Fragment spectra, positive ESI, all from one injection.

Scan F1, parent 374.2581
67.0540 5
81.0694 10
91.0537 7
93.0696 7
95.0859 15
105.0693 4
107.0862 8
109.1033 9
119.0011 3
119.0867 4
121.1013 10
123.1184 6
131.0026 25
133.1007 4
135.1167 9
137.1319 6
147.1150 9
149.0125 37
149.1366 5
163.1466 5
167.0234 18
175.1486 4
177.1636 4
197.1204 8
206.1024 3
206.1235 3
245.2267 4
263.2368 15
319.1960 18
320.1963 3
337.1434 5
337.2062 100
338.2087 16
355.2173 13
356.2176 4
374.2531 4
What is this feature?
Fragments with one fitting formula: 137.1319 C10H17+, 135.1167 C10H15+, 121.1013 C9H13+, 107.0862 C8H11+, 95.0859 C7H11+, 93.0696 C7H9+, 91.0537 C7H7+, 81.0694 C6H9+. Observed at 490 s.

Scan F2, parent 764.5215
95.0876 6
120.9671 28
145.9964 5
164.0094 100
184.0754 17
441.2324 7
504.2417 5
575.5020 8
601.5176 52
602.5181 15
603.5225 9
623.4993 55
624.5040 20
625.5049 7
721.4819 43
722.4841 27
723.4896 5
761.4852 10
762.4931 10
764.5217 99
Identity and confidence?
The ion is C41H76NNaO8P+. Another ion of the same compound would help confirm this. Observed at 568 s.

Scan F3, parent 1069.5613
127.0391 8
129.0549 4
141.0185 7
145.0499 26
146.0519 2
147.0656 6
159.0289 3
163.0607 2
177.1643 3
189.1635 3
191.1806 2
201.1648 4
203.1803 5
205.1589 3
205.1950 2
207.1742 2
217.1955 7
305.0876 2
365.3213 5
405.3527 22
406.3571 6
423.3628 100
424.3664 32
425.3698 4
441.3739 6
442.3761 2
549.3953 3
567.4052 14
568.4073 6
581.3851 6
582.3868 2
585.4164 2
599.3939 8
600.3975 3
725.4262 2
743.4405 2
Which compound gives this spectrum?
Likely Soyasaponin bg, CC1=C(O)C(=O)CC(OC2CC(C)(C)CC3C4=CCC5C6(C)CCC(OC7OC(C(=O)O)C(O)C(O)C7OC7OC(CO)C(O)C(O)C7OC7OC(C)C(O)C(O)C7O)C(C)(CO)C6CCC5(C)C4(C)CCC23C)O1 or a close isomer (C54H84O21, [M+H]+). Observed at 363 s.
Fragment ions: 127.0391 C6H7O3+; 129.0549 C6H9O3+; 141.0185 C6H5O4+; 145.0499 C6H9O4+; 147.0656 C6H11O4+; 203.1803 C15H23+; 217.1955 C16H25+; 365.3213 C27H41+; 405.3527 C30H45+; 423.3628 C30H47O+; 441.3739 C30H49O2+; 599.3939 C36H55O7+
Chance of each structure for C54H84O21 [M+H]+: Soyasaponin bg, CC1=C(O)C(=O)CC(OC2CC(C)(C)CC3C4=CCC5C6(C)CCC(OC7OC(C(=O)O)C(O)C(O)C7OC7OC(CO)C(O)C(O)C7OC7OC(C)C(O)C(O)C7O)C(C)(CO)C6CCC5(C)C4(C)CCC23C)O1 (72%); other (28%)

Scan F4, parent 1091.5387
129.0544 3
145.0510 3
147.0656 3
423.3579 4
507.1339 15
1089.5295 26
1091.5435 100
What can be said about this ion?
Ion formula probably C54H84NaO21+. A better scan would help confirm this. Observed at 368 s.

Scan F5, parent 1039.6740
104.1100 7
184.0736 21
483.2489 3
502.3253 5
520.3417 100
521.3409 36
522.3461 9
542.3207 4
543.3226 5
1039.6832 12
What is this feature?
Ion formula probably C52H101N2O14P2+. Much of the strong signal is not assigned to this ion. Observed at 411 s.

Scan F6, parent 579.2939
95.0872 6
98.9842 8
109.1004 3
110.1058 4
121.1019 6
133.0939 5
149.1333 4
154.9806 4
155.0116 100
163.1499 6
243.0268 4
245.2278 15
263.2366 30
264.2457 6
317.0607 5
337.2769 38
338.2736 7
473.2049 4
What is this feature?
Ion formula probably C27H48O11P+. A better scan would help confirm this. Observed at 394 s.

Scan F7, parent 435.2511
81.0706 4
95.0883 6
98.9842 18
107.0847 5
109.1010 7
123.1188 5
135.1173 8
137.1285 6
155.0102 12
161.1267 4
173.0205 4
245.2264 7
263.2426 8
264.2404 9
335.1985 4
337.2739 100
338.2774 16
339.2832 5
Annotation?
A weak lead: LPA 18:2, C21H39O7P, [M+H]+. Observed at 424 s.
Fragment ions: 81.0706 C6H9+; 98.9842 H4O4P+; 107.0847 C8H11+; 109.1010 C8H13+; 135.1173 C10H15+; 155.0102 C3H8O5P+; 245.2264 C18H29+; 335.1985 C16H32O5P+; 337.2739 C21H37O3+ (H3PO4 lost)

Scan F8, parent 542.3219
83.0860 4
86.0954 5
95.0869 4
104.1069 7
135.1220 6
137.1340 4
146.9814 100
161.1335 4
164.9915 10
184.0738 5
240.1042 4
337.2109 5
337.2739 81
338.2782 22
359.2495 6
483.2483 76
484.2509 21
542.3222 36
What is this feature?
Likely formula C26H50NO7P ([M+Na]+, ion C26H50NNaO7P+). Likely class: Glycerophospholipids. Observed at 404 s.
Fragment ions: 83.0860 C6H11+; 104.1069 C5H14NO+; 146.9814 C2H5NaO4P+; 164.9915 C2H7NaO5P+; 337.2739 C21H37O3+; 483.2483 C23H41NaO7P+ (C3H9N lost); 542.3222 C26H50NNaO7P+ precursor

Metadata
Source given for the study: food fermentation metagenome
Instrument: maXis
Study design: Untargeted LC-MS/MS metabolomics of a plate of fermented food samples (pickles, yogurt, tempeh, miso, bread, chocolate, salami and others) from the Global FoodOmics project. Samples are ethanol extracts with no designed treatment comparison; foods differ by type.
Preparation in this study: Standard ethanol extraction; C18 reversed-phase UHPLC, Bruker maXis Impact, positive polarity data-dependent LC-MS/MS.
Method: maXis Impact, C18 RP-UHPLC, positive mode LC-MS/MS
Material: Tempeh_fermented_legume_product
Extract: ethanol
Food description: cooked chickpea/sunflower seed tempeh
Dataset: GFOP - Food - Plate4 fermented
